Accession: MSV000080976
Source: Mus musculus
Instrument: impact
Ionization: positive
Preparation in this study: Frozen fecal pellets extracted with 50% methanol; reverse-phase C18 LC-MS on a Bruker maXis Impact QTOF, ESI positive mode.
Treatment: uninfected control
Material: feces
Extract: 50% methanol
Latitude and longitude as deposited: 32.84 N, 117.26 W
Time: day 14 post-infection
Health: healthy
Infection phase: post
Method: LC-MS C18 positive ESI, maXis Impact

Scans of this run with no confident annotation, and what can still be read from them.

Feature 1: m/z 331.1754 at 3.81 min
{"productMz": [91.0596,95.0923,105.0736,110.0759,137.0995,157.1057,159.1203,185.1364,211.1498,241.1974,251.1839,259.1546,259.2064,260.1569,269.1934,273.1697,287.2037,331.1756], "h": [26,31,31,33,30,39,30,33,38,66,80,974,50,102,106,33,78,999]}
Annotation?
Formula candidates: C20H27O2S+ 0.28.

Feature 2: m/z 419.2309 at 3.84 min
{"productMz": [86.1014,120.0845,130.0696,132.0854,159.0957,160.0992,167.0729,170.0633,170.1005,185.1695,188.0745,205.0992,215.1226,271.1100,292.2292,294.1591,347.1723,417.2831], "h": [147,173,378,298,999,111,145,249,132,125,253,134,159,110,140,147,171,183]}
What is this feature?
Likely formula C21H30N4O5 ([M+H]+, ion C21H31N4O5+).

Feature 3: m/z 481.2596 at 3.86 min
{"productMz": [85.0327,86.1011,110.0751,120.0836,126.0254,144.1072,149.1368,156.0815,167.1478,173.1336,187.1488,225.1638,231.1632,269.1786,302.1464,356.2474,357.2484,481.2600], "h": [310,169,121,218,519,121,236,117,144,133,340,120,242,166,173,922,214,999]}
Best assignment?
Likely formula C21H40N2O8S ([M+H]+, ion C21H41N2O8S+). Class: Fatty Acyls. This scan alone may not settle the call.
Peak assignments: 481.2600 C21H41N2O8S+ (precursor) | 356.2474 C19H34NO5+ | 302.1464 C14H24NO4S+ | 225.1638 C17H21+ | 187.1488 C14H19+ | 173.1336 C13H17+ | 156.0815 C11H10N+ | 120.0836 C5H14NS+
Candidates for C21H40N2O8S [M+H]+, with the chance of each: C[N+](C)(C)CC(CC(=O)[O-])OC(=O)CCCCCCCCCCC(=O)NCCS(=O)(=O)O (in silico): 18% | not listed: 82%

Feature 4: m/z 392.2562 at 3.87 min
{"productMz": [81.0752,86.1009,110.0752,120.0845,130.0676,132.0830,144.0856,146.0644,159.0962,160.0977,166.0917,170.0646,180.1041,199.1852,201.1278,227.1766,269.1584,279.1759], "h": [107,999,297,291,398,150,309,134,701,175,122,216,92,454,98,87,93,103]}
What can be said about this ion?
Likely formula C21H33N3O4 ([M+H]+, ion C21H34N3O4+). Some main peaks are unassigned, so the spectrum may be mixed.

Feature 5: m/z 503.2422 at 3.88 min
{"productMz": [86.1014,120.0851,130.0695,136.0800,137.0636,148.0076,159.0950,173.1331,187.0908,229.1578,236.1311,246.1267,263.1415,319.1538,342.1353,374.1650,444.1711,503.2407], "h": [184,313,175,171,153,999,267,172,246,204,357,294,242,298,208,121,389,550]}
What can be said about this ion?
Likely formula C21H40N2O8S ([M+Na]+, ion C21H40N2NaO8S+). Class: Fatty Acyls. This scan alone may not settle the call.
Peak assignments: 503.2407 C21H40N2NaO8S+ (precursor) | 444.1711 C18H31NNaO8S+ loss of C3H9N | 342.1353 C14H25NNaO5S+ | 187.0908 C8H15N2OS+ | 173.1331 C13H17+ | 159.0950 C7H15N2S+ | 148.0076 C4H6NO3S+ | 137.0636 C5H13O2S+ | 136.0800 C5H14NOS+ | 130.0695 C6H12NS+ | 120.0851 C5H14NS+
Candidates for C21H40N2O8S [M+Na]+, with the chance of each: C[N+](C)(C)CC(CC(=O)[O-])OC(=O)CCCCCCCCCCC(=O)NCCS(=O)(=O)O (in silico): 18% | not listed: 82%

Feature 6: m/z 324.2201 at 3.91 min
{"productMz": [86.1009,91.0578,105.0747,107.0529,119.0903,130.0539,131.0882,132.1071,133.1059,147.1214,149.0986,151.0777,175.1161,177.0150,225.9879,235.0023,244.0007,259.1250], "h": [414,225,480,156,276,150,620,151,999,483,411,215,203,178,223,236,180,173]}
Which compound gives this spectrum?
Ion formula probably C18H30NO4+. This scan alone may not settle the call. Some main peaks are unassigned, so the spectrum may be mixed.

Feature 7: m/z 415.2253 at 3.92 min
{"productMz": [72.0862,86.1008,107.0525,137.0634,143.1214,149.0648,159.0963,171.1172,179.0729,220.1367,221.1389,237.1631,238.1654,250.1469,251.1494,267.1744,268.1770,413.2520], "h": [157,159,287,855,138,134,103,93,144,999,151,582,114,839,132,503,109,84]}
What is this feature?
Ion formula probably C23H31N2O5+. This scan alone may not settle the call. Some main peaks are unassigned, so the spectrum may be mixed.

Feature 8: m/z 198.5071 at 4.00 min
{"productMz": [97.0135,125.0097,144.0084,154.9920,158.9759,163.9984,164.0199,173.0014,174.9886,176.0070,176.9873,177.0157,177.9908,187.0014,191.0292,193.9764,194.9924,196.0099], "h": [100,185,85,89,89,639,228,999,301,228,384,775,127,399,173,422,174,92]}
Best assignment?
Likely inorganic or metal-containing ion. This scan alone may not settle the call.

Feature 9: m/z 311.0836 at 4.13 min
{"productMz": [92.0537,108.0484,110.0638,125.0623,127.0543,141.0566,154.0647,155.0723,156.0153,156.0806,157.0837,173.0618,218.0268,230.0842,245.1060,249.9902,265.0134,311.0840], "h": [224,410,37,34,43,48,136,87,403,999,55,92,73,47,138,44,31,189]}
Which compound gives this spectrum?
Likely Sulfadimethoxine, COc1cc(NS(=O)(=O)c2ccc(N)cc2)nc(OC)n1 (C12H14N4O4S, [M+H]+). Class: Benzene and substituted derivatives.
Peak assignments: 311.0840 C12H15N4O4S+ (precursor) | 245.1060 C12H13N4O2+ loss of H2O2S | 156.0806 C11H10N+ | 155.0723 C8H11O3+ | 141.0566 C7H9O3+ | 127.0543 C10H7+ | 108.0484 C3H10NOS+ | 92.0537 C3H10NS+
Candidates for C12H14N4O4S [M+H]+, with the chance of each: Sulfadimethoxine, COc1cc(NS(=O)(=O)c2ccc(N)cc2)nc(OC)n1: 79% | sulphamoprine, COc1cc(OC)nc(NS(=O)(=O)c2ccc(N)cc2)n1: 9% | Sulfadoxine, COc1ncnc(NS(=O)(=O)c2ccc(N)cc2)c1OC: 5% | not listed: 7%

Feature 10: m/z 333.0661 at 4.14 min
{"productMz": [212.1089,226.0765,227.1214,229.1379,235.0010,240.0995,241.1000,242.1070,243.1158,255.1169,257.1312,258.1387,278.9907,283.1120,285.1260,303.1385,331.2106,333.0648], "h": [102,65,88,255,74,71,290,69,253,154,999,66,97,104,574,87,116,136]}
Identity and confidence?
Ion formula probably C12H14N4NaO4S+. This scan alone may not settle the call. Some main peaks are unassigned, so the spectrum may be mixed.

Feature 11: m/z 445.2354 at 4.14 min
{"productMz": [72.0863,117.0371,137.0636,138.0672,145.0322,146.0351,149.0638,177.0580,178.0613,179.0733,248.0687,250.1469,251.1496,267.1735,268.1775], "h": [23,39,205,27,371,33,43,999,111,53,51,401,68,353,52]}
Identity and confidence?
Likely JBIR-94, COc1cc(CCC(=O)NCCCCNC(=O)CCc2ccc(O)c(OC)c2)ccc1O (C24H32N2O6, [M+H]+).
Peak assignments: 250.1469 C14H20NO3+ (*CCCCNC(=O)CCc1ccc(O)c(OC)c1)
Candidates for C24H32N2O6 [M+H]+, with the chance of each: JBIR-94, COc1cc(CCC(=O)NCCCCNC(=O)CCc2ccc(O)c(OC)c2)ccc1O: 74% | not listed: 26%

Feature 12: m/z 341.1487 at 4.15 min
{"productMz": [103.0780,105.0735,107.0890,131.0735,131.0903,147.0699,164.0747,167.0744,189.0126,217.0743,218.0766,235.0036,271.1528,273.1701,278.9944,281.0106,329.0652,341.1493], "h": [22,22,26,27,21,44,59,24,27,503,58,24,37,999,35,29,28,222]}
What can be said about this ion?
Composition C17H22N2NaO4+; not identified further. Another ion of the same compound would help confirm this. Some main peaks are unassigned, so the spectrum may be mixed.

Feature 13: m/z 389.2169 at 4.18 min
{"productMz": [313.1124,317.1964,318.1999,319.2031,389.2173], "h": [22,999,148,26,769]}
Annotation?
Likely formula C17H34O8 ([M+Na]+, ion C17H34NaO8+). This scan alone may not settle the call.
Candidates for C17H34O8 [M+Na]+, with the chance of each: CCCCOCCOCCOCCOCCOCCOCCC(=O)O: 23% | not listed: 77%

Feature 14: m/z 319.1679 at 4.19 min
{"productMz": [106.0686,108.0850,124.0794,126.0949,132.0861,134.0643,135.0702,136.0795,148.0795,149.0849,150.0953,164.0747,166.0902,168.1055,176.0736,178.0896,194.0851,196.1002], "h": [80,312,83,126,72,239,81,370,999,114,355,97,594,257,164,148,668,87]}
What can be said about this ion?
Composition C17H23N2O4+; not identified further. This scan alone may not settle the call. Some main peaks are unassigned, so the spectrum may be mixed.

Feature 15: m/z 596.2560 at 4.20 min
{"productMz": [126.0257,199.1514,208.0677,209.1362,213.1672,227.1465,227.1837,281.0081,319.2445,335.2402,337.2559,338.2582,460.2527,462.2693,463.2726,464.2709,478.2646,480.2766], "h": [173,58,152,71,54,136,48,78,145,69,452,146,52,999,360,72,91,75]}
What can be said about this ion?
[M+H]+ of C26H45NO10S2; a weak lead is 3-Sulfocholyltaurine, CC(CCC(=O)NCCS(=O)(=O)O)C1CCC2C3C(O)CC4CC(OS(=O)(=O)O)CCC4(C)C3CC(O)C12C or something close to it. Class: Steroids and steroid derivatives.
Peak assignments: 227.1837 C14H27S+ | 213.1672 C13H25S+ | 209.1362 C13H21S+ | 199.1514 C12H23S+
Candidates for C26H45NO10S2 [M+H]+, with the chance of each: 3-Sulfocholyltaurine, CC(CCC(=O)NCCS(=O)(=O)O)C1CCC2C3C(O)CC4CC(OS(=O)(=O)O)CCC4(C)C3CC(O)C12C: 40% | CC(CCC(=O)NCCS(=O)(=O)O)C1CCC2C3C(OS(=O)(=O)O)CC4CC(O)CCC4(C)C3CC(O)C12C: 13% | CC(CCC(=O)NCCS(=O)(=O)O)C1CCC2C3C(OS(=O)(=O)O)C(O)C4CC(O)CCC4(C)C3CCC12C: 6% | not listed: 41%

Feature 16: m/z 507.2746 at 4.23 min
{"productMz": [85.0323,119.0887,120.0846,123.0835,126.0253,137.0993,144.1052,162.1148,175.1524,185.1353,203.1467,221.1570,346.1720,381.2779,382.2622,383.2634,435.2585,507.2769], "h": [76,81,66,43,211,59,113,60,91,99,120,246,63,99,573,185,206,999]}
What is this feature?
Ion formula probably C23H43N2O8S+.
Peak assignments: 507.2769 C23H43N2O8S+ (precursor) | 435.2585 C20H39N2O6S+ loss of C3H4O2 | 346.1720 C16H28NO5S+ | 203.1467 C11H23OS+ | 162.1148 C7H16NO3+ | 120.0846 C5H14NS+ | 119.0887 C6H15S+

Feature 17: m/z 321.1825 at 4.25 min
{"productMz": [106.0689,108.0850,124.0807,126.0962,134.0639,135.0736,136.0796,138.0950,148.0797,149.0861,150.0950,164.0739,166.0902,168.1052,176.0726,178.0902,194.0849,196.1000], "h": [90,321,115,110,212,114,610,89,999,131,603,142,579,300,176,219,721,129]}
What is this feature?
Ion formula probably C17H25N2O4+. This spectrum alone may not be enough to confirm it. Some main peaks are unassigned, so the spectrum may be mixed.

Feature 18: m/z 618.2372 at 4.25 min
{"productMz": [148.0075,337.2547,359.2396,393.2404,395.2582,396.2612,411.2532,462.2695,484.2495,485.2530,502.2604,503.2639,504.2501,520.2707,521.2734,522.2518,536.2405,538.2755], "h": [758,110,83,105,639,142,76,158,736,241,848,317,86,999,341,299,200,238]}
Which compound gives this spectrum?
Composition C26H45NNaO10S2+; not identified further. Class: Steroids and steroid derivatives.
Peak assignments: 538.2755 C24H44NO10S+ loss of C2HNaS | 148.0075 C4H6NO3S+

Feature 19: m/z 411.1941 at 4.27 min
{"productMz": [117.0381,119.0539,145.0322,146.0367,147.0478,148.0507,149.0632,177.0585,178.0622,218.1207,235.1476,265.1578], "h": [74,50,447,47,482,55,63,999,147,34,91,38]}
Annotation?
Composition C23H27N2O5+; not identified further. This scan alone may not settle the call.

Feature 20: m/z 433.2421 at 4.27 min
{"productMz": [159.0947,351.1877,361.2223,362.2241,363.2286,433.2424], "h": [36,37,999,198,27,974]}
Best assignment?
Likely formula C19H38O9 ([M+Na]+, ion C19H38NaO9+).
Candidates for C19H38O9 [M+Na]+, with the chance of each: CCCCOCCOCCOCCOCCOCCOCCOCCC(=O)O: 23% | not listed: 77%

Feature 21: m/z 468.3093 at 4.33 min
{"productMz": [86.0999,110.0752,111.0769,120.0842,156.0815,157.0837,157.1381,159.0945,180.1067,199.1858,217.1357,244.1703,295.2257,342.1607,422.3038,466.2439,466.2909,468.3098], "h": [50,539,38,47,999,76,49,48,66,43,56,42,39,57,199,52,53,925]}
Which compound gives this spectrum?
Likely formula C24H41N3O6 ([M+H]+, ion C24H42N3O6+). This scan alone may not settle the call.
Peak assignments: 468.3098 C24H42N3O6+ (precursor) | 422.3038 C23H40N3O4+ loss of CH2O2 | 244.1703 C16H22NO+ | 217.1357 C13H17N2O+ | 156.0815 C11H10N+

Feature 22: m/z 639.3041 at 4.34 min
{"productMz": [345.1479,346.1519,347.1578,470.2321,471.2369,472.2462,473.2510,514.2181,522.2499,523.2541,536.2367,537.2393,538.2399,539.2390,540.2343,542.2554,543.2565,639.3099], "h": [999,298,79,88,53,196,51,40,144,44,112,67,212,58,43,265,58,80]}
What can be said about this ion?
Ion formula probably C33H43N4O9+. This scan alone may not settle the call.
Peak assignments: 639.3099 C33H43N4O9+ (precursor) | 542.2554 C28H36N3O8+ loss of C5H7NO | 540.2343 C28H34N3O8+ loss of C5H9NO | 539.2390 C29H35N2O8+ | 538.2399 C32H32N3O5+ | 537.2393 C28H33N4O7+ | 514.2181 C26H32N3O8+ | 472.2462 C25H34N3O6+

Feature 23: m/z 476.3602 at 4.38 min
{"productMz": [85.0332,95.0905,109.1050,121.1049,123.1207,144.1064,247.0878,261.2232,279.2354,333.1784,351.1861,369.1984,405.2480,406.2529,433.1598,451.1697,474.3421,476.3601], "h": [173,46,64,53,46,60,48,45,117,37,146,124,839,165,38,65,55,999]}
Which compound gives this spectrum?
Ion formula probably C25H50NO7+. Some main peaks are unassigned, so the spectrum may be mixed.

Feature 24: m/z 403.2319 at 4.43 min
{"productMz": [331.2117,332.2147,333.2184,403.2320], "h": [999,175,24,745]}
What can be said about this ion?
Likely formula C18H36O8 ([M+Na]+, ion C18H36NaO8+).
Candidates for C18H36O8 [M+Na]+, with the chance of each: CC(O)COC(C)COC(C)COC(C)COC(C)COCCC(=O)O: 30% | CCC(C)COCCOCCOCCOCCOCCOCCC(=O)O: 12% | CC(O)COC(C)COC(C)COC(C)COC(C)COC(C)C(=O)O (in silico): 3% | not listed: 55%

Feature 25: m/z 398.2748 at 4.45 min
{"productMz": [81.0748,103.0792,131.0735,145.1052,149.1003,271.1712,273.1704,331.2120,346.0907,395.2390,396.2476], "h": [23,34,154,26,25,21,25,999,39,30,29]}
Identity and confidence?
Likely formula C18H36O8 ([M+NH4]+, ion C18H40NO8+). Another ion of the same compound would help confirm this.
Peak assignments: 331.2120 C17H31O6+ loss of CH9NO2
